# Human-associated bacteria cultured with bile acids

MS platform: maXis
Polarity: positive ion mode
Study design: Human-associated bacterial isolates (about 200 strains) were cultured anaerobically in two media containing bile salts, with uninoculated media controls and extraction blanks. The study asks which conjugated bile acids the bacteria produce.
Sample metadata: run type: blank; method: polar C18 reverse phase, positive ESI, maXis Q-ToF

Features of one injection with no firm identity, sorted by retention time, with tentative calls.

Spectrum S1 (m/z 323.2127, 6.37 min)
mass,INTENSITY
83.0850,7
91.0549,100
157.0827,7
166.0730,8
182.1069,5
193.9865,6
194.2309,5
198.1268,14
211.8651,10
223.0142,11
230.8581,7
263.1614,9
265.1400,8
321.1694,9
Likely 3-Cyclohexyl-1,1-dibenzylurea, O=C(NC1CCCCC1)N(Cc1ccccc1)Cc1ccccc1 (C21H26N2O, [M+H]+). Confidence 0.72.
Chance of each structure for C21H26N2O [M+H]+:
- 3-Cyclohexyl-1,1-dibenzylurea, O=C(NC1CCCCC1)N(Cc1ccccc1)Cc1ccccc1 72%
- CCC(=O)N(c1ccccc1)C1CCN(Cc2ccccc2)CC1 5%
- none of these 23%
Fragment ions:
- 83.0850 = C6H11+
- 91.0549 = C7H7+ benzyl/tropylium
- 198.1268 = C14H16N+ loss of C7H11NO

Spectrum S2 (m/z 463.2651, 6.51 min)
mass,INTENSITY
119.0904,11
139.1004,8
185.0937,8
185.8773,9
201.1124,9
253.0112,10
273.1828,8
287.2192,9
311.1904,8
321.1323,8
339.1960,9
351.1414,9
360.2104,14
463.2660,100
Ion formula probably C24H40NaO7+. This scan alone may not settle the call.

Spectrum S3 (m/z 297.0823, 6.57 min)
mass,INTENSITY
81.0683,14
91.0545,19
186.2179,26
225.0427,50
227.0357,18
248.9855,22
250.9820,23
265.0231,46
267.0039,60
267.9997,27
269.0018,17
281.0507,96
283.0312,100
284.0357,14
Ion formula probably C12H13F3N2NaO2+. Much of the strong signal is not assigned to this ion.

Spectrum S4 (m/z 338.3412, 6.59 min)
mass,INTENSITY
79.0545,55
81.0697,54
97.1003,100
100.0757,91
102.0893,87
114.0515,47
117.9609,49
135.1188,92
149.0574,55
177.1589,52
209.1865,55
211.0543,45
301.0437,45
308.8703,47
C22H44NO+; most likely C22H43NO as [M+H]+. No structure assigned. Much of the strong signal is not assigned to this ion.

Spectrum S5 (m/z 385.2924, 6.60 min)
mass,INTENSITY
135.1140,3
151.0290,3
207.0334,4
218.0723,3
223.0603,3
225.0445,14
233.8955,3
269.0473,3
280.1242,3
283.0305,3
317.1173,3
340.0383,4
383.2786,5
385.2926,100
Likely siloxane background ion. This scan alone may not settle the call. Confidence 0.93.

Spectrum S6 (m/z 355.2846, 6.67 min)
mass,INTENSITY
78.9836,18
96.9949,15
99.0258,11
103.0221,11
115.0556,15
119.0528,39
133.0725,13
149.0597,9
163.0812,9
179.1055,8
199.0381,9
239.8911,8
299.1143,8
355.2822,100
Ion formula probably C21H39O4+. This scan alone may not settle the call.

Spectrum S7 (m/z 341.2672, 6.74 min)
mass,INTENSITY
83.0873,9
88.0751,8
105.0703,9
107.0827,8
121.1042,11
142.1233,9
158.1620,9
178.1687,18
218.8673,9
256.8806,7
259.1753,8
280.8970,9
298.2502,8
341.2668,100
Ion formula probably C20H37O4+. This scan alone may not settle the call.

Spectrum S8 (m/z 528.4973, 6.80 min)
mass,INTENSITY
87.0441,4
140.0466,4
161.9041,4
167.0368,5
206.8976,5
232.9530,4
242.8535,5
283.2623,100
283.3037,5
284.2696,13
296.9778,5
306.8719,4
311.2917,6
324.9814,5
Ion formula probably C32H66NO4+. This scan alone may not settle the call. Confidence 0.85.
Chance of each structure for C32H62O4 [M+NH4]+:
- ethyl 12-dodecanoyloxyoctadecanoate, CCCCCCCCCCCC(=O)OC(CCCCCC)CCCCCCCCCCC(=O)OCC 6%
- diundecan-6-yl decanedioate, CCCCCC(CCCCC)OC(=O)CCCCCCCCC(=O)OC(CCCCC)CCCCC 5%
- 5-dodecanoyloxyoctan-4-yl dodecanoate, CCCCCCCCCCCC(=O)OC(CCC)C(CCC)OC(=O)CCCCCCCCCCC 5%
- 4-tetradecanoyloxybutyl tetradecanoate, CCCCCCCCCCCCCC(=O)OCCCCOC(=O)CCCCCCCCCCCCC 3%
- 1-dodecanoyloxyoctyl dodecanoate, CCCCCCCCCCCC(=O)OC(CCCCCCC)OC(=O)CCCCCCCCCCC 3%
- none of these 78%
Fragment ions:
- 87.0441 = C4H7O2+
- 283.2623 = C18H35O2+

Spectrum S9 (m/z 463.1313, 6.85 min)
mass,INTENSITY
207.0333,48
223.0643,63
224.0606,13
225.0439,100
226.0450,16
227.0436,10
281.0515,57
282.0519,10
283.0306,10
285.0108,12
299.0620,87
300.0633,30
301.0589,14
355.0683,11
Formula: undetermined. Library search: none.

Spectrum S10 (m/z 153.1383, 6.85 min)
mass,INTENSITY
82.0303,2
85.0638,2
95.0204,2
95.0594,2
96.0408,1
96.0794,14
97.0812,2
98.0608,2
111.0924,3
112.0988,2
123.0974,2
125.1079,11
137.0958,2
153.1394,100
Ion formula C9H17N2+; adduct and structure open. This scan alone may not settle the call.

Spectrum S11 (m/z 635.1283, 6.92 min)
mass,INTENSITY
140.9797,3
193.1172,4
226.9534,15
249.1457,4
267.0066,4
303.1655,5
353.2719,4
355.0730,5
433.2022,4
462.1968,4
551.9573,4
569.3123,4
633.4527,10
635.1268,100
Likely inorganic or metal-containing ion. This scan alone may not settle the call. Confidence 0.77.

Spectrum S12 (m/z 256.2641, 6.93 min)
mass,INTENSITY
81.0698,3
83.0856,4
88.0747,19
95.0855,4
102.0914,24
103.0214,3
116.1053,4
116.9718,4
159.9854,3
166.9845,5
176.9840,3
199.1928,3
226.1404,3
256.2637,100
C16H34NO+; most likely C16H33NO as [M+H]+. No structure assigned. Confidence 0.84.
Chance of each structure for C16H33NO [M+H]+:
- Palmitamide, CCCCCCCCCCCCCCCC(N)=O 7%
- N-methylpentadecanamide, CCCCCCCCCCCCCCC(=O)NC 4%
- none of these 89%
Fragment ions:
- 81.0698 = C6H9+ loss of C10H25NO
- 83.0856 = C6H11+ loss of C10H23NO
- 88.0747 = C4H10NO+ loss of C12H24
- 95.0855 = C7H11+ loss of C9H23NO
- 102.0914 = C5H12NO+ loss of C11H22
- 256.2637 = C16H34NO+ precursor

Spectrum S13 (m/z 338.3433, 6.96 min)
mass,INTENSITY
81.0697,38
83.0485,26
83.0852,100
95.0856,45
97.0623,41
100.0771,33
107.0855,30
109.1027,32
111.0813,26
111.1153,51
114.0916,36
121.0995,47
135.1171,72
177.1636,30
Ion formula probably C22H44NO+. Confidence 0.87.
Fragment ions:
- 81.0697 = C6H9+
- 83.0485 = C5H7O+
- 83.0852 = C6H11+
- 95.0856 = C7H11+
- 107.0855 = C8H11+
- 111.0813 = C7H11O+
- 114.0916 = C6H12NO+
- 135.1171 = C10H15+
- 177.1636 = C13H21+ loss of C9H23NO

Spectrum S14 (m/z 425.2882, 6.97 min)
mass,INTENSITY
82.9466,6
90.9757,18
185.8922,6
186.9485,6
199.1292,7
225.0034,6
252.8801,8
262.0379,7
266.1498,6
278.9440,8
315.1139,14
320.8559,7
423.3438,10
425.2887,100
Ion formula probably C22H42NaO6+. This scan alone may not settle the call.

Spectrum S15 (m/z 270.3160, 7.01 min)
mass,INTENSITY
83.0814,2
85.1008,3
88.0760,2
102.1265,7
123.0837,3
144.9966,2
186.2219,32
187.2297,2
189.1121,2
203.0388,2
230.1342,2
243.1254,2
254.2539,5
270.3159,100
Ion formula C18H40N+; adduct and structure open. This scan alone may not settle the call. Confidence 0.91.
Fragment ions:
- 85.1008 = C6H13+ loss of C12H27N
- 186.2219 = C12H28N+ loss of C6H12
- 270.3159 = C18H40N+ precursor
